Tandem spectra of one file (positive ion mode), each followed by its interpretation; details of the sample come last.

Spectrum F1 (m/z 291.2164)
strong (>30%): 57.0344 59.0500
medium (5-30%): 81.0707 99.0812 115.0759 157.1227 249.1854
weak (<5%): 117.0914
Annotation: Tentatively C=CCOCC(C)OCC(C)OCC(C)OCC(C)O or a related isomer (C15H30O5, [M+H]+). (p = 0.51). It comes off at 160 s.
Peaks: 57.0344 C3H5O+; 59.0500 C3H7O+; 81.0707 C6H9+; 99.0812 C6H11O+; 115.0759 C6H11O2+; 117.0914 C6H13O2+; 157.1227 C9H17O2+
Ranked candidates for C15H30O5 [M+H]+: C=CCOCC(C)OCC(C)OCC(C)OCC(C)O 40%; 2-[2-[2-(2-prop-2-enoxypropoxy)propoxy]propoxy]propan-1-ol, C=CCOC(C)COC(C)COC(C)COC(C)CO 18%; other 42%

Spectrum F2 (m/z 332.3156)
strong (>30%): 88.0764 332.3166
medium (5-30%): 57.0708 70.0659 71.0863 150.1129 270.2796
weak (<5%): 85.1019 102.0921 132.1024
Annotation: Ion C19H42NO3+, likely [M+H]+ of C19H41NO3; structure open. Class: Organonitrogen compounds. (p = 0.89). It comes off at 164 s.
Peaks: 57.0708 C4H9+; 70.0659 C4H8N+; 71.0863 C5H11+; 85.1019 C6H13+; 88.0764 C4H10NO+; 102.0921 C5H12NO+; 132.1024 C6H14NO2+; 150.1129 C6H16NO3+; 332.3166 C19H42NO3+ (precursor)
Ranked candidates for C19H41NO3 [M+H]+: CCCCCCCCCCCCCN(CCO)CCOCCO (in silico) 20%; other 80%

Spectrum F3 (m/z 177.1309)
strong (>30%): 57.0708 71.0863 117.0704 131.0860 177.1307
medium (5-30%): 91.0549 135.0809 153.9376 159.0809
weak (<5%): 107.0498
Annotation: Ion C9H21OS+, likely [M+H]+ of C9H20OS; structure open. (p = 0.89). It comes off at 160 s.
Peaks: 57.0708 C4H9+; 71.0863 C5H11+; 177.1307 C9H21OS+ (precursor)

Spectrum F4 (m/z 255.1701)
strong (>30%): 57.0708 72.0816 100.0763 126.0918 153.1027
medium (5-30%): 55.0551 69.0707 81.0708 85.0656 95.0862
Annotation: Best ion formula, uncertain: C13H23N2O3+. Another ion of the same compound would help confirm this. (p = 0.89). It comes off at 160 s.
Peaks: 55.0551 C4H7+; 57.0708 C4H9+; 69.0707 C5H9+; 72.0816 C4H10N+; 81.0708 C6H9+; 85.0656 C5H9O+; 95.0862 C7H11+; 100.0763 C5H10NO+; 126.0918 C7H12NO+; 153.1027 C8H13N2O+

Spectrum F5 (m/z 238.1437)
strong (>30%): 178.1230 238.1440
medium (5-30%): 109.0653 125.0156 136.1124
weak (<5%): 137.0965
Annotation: Ion C13H20NO3+, likely [M+H]+ of C13H19NO3; structure open. (p = 0.88). It comes off at 164 s.
Peaks: 109.0653 C7H9O+; 136.1124 C9H14N+; 137.0965 C9H13O+; 178.1230 C11H16NO+ loss of C2H4O2; 238.1440 C13H20NO3+ (precursor)

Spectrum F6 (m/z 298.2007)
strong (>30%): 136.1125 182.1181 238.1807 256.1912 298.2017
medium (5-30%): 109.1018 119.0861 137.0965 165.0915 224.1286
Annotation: Best ion formula, uncertain: C16H28NO4+. (p = 0.81). It comes off at 165 s.
Peaks: 109.1018 C8H13+; 119.0861 C9H11+; 136.1125 C9H14N+; 137.0965 C9H13O+; 165.0915 C10H13O2+; 182.1181 C10H16NO2+; 224.1286 C12H18NO3+ loss of C4H10O; 238.1807 C14H24NO2+ loss of C2H4O2; 298.2017 C16H28NO4+ (precursor)

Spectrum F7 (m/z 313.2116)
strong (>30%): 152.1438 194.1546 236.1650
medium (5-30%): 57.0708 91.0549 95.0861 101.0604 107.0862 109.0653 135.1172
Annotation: Ranked ion formulas (unconfirmed): C16H29N2O4+, score 0.76. The first would be C16H28N2O4 as [M+H]+. If C16H29N2O4+: peaks explained: 236.1650 C14H22NO2+, 194.1546 C12H20NO+, 152.1438 C10H18N+, 135.1172 C10H15+, 109.0653 C7H9O+, 107.0862 C8H11+, 101.0604 C5H9O2+, 95.0861 C7H11+, 91.0549 C7H7+, 57.0708 C4H9+. It comes off at 165 s.

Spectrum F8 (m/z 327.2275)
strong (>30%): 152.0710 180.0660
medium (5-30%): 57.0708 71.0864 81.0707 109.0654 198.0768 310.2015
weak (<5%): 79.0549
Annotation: Ion C17H31N2O4+, likely [M+NH4]+ of C17H27NO4; structure open. It comes off at 162 s.

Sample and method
Source: Mus musculus
Acquired on: Q Exactive Plus
Study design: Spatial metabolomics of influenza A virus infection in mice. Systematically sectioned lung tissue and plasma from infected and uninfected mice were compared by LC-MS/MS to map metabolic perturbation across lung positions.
Health: healthy
Treatment: uninfected control
Material: plasma
Latitude and longitude as deposited: 35.19 N, 97.44 W
Method: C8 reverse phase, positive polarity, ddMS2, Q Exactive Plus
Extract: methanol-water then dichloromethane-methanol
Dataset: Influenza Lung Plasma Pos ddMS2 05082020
